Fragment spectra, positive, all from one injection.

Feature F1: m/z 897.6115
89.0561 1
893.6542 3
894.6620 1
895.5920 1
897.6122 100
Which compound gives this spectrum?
Best ion formula, uncertain: C44H90NaO16+. Another ion of the same compound would help confirm this. Elutes at 410 s.

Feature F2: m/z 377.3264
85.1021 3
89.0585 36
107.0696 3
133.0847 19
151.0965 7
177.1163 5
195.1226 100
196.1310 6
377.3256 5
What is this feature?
Ion C21H45O5+, likely [M+H]+ of C21H44O5; structure open. This scan alone may not settle the call. Elutes at 404 s.
Fragment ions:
377.3256 precursor
195.1226 C8H19O5+
151.0965 C6H15O4+
Chance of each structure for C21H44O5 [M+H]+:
2-[2-[2-(2-tridecoxyethoxy)ethoxy]ethoxy]ethanol, CCCCCCCCCCCCCOCCOCCOCCOCCO, p=28%
1-[2-[2-[2-(2-pentoxyethoxy)ethoxy]ethoxy]ethoxy]octane, CCCCCCCCOCCOCCOCCOCCOCCCCC, p=3%
1-[2-[2-[2-(2-hexoxyethoxy)ethoxy]ethoxy]ethoxy]heptane, CCCCCCCOCCOCCOCCOCCOCCCCCC, p=3%
other, p=66%

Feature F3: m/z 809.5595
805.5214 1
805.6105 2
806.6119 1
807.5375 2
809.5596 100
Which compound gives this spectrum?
Best ion formula, uncertain: C43H83KN2O7P+. Another ion of the same compound would help confirm this. Elutes at 411 s.

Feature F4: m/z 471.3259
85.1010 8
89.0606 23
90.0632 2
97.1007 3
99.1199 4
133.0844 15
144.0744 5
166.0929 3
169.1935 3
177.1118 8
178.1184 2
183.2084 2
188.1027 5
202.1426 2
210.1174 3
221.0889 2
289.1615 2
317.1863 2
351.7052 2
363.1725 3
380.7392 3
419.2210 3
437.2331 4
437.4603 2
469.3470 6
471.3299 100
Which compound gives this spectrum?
Small ions: 97.1007 C7H13+, 85.1010 C6H13+. Elutes at 409 s.

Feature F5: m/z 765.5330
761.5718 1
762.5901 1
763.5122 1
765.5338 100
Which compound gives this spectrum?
Best ion formula, uncertain: C38H78NaO13+. Another ion of the same compound would help confirm this. Elutes at 412 s.

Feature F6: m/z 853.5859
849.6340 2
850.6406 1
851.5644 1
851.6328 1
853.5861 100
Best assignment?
Best ion formula, uncertain: C42H86NaO15+. Another ion of the same compound would help confirm this. Elutes at 410 s.

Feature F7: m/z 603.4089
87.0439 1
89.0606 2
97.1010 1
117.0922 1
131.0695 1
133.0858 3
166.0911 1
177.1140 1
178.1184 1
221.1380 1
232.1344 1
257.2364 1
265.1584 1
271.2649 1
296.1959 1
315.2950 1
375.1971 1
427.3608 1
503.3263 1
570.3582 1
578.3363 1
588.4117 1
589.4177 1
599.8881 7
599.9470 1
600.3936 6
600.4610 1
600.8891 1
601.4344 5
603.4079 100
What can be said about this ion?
Best ion formula, uncertain: C30H60NaO10+. Another ion of the same compound would help confirm this. Elutes at 406 s.

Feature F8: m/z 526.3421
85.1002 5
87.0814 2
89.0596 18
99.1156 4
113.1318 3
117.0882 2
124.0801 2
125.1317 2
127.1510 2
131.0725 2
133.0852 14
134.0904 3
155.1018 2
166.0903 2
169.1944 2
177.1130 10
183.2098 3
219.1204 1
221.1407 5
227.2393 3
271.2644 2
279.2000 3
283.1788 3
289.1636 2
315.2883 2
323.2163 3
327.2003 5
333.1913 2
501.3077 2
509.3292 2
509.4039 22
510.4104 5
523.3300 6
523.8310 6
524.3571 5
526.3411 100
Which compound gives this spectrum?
Small ions: 169.1944 C12H25+, 113.1318 C8H17+, 89.0596 C4H9O2+. Possible markers: 89.0596 (polyethylene glycol unit). Elutes at 406 s.

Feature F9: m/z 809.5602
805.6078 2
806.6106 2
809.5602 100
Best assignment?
Best ion formula, uncertain: C40H82NaO14+. Another ion of the same compound would help confirm this. Elutes at 413 s.

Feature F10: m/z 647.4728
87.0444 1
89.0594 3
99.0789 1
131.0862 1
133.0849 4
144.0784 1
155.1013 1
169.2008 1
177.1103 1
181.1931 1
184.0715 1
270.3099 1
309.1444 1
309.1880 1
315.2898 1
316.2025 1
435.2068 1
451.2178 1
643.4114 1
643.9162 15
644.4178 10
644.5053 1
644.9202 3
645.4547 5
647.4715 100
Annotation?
Small ions: 89.0594 C4H9O2+, 87.0444 C4H7O2+. Possible markers: 89.0594 (polyethylene glycol unit). Elutes at 410 s.

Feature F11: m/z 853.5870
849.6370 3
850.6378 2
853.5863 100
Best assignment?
Best ion formula, uncertain: C42H86NaO15+. Another ion of the same compound would help confirm this. Elutes at 412 s.

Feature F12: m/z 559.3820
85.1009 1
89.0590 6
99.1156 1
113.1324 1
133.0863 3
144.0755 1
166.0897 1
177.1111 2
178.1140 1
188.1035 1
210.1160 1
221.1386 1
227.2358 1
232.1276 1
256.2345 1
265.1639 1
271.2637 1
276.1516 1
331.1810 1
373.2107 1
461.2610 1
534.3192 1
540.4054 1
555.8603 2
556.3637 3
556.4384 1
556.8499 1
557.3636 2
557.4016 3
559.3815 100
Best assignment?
Best ion formula, uncertain: C28H56NaO9+. This scan alone may not settle the call. Elutes at 407 s.

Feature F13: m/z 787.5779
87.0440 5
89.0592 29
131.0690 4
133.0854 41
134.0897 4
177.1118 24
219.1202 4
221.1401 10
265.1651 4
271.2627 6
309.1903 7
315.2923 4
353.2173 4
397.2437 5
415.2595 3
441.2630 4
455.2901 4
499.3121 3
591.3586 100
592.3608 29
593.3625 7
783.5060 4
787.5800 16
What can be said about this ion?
Ion C40H83O14+, likely [M+H]+ of C40H82O14; structure open. Class: Organooxygen compounds. This scan alone may not settle the call. Elutes at 413 s.
Fragment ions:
787.5800 precursor
591.3586 C26H55O14+
397.2437 C18H37O9+
353.2173 C16H33O8+
309.1903 C14H29O7+
271.2627 C17H35O2+
265.1651 C12H25O6+
177.1118 C8H17O4+
133.0854 C6H13O3+
89.0592 C4H9O2+
87.0440 C4H7O2+
Chance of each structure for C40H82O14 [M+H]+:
CCCCCCCCCCCCCCOCCOCCOCCOCCOCCOCCOCCOCCOCCOCCOCCOCCOCCO, p=25%
other, p=75%

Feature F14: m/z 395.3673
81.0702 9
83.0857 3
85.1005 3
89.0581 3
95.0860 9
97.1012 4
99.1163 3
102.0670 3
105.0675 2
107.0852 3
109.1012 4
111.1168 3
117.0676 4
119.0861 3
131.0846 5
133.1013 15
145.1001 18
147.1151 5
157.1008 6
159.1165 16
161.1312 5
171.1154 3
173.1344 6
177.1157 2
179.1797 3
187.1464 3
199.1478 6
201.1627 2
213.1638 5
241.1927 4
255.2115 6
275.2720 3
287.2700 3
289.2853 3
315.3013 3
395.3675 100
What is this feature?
Best ion formula, uncertain: C29H47+. Class: Steroids and steroid derivatives. Elutes at 413 s.
Fragment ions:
395.3675 precursor
275.2720 C20H35+
213.1638 C16H21+
201.1627 C15H21+
199.1478 C15H19+
179.1797 C13H23+
159.1165 C12H15+
157.1008 C12H13+
145.1001 C11H13+
133.1013 C10H13+
131.0846 C10H11+
119.0861 C9H11+
111.1168 C8H15+
109.1012 C8H13+
107.0852 C8H11+
99.1163 C7H15+
97.1012 C7H13+
95.0860 C7H11+
85.1005 C6H13+
83.0857 C6H11+
81.0702 C6H9+
Chance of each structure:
Ikshusterol, CCC(CCC(C)C1CCC2C3C(O)C=C4CC(O)CCC4(C)C3CCC12C)C(C)C as [M+H-2H2O]+, p=19%
Stigmast-4-ene-3,6-diol, CCC(CCC(C)C1CCC2C3CC(O)C4=CC(O)CCC4(C)C3CCC12C)C(C)C as [M+H-2H2O]+, p=4%
CCC(CCC(C)C1CCC2C3C=CC4=CC=CCC4(C)C3CCC12C)C(C)C as [M+H]+, p=4%
other, p=73%

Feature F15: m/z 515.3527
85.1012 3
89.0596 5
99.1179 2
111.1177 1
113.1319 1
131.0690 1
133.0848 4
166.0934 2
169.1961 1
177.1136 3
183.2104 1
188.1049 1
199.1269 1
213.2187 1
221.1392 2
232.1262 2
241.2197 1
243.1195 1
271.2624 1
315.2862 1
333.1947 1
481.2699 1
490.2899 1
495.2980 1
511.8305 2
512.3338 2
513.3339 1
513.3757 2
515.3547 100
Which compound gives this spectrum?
Small ions: 113.1319 C8H17+, 89.0596 C4H9O2+, 85.1012 C6H13+. Possible markers: 89.0596 (polyethylene glycol unit). Elutes at 407 s.

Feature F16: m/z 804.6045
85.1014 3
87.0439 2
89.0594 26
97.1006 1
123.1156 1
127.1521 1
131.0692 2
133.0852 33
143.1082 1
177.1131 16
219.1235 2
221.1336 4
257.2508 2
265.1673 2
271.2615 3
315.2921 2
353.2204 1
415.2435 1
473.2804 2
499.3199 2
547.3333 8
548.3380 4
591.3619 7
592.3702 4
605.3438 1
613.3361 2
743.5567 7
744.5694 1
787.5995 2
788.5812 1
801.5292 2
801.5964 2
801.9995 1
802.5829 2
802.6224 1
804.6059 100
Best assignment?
Ion C40H86NO14+, likely [M+NH4]+ of C40H82O14; structure open. This scan alone may not settle the call. Elutes at 414 s.
Fragment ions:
804.6059 precursor
547.3333 C24H51O13+
133.0852 C6H13O3+
131.0692 C6H11O3+
97.1006 C7H13+
89.0594 C4H9O2+
87.0439 C4H7O2+
85.1014 C6H13+
Chance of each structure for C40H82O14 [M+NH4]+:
CCCCCCCCCCCCCCOCCOCCOCCOCCOCCOCCOCCOCCOCCOCCOCCOCCOCCO, p=29%
other, p=71%
